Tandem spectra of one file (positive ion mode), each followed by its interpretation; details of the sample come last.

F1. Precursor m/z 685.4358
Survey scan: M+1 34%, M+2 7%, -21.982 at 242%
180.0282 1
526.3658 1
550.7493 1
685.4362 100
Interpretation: The ion is C42H63NaO4P+. This ion alone may not settle the call. Eluted at 582 s. CE 25.

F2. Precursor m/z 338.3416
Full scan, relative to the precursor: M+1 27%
81.0704 25 C6H9+
83.0861 37 C6H11+
86.0608 11 C4H8NO+
88.1129 51 C5H14N+
95.0861 26 C7H11+
97.1016 36 C7H13+
100.0764 13 C5H10NO+
109.1014 14 C8H13+
111.0809 10 C7H11O+
111.1171 16 C8H15+
114.0918 12 C6H12NO+
121.1016 14 C9H13+
123.1173 19 C9H15+
135.1170 28 C10H15+
149.1332 18 C11H17+
216.9003 10
303.3047 38
321.3158 34 C22H41O+
338.3416 100 C22H44NO+ (precursor)
Interpretation: Likely the lipid FA 22:1 amide (C22H43NO, [M+H]+). Confidence 0.82. Eluted at 584 s. CE 25.

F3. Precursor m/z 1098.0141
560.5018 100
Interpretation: Tentative composition C68H134N2NaO6+. This ion alone may not settle the call. Some main peaks are unassigned, so the spectrum may be mixed. Eluted at 575 s. CE 25.

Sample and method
Organism or sample type: Homo sapiens
Mass spectrometer: Thermo Q Exactive Orbitrap
Sample: blank injection
This injection: medium: DMEM with 10% fetal bovine serum; genotype: control shRNA (shNC); material: renal cancer cells; extract: methanol-chloroform lipid extraction; strain: RCC4; method: positive ion mode
Data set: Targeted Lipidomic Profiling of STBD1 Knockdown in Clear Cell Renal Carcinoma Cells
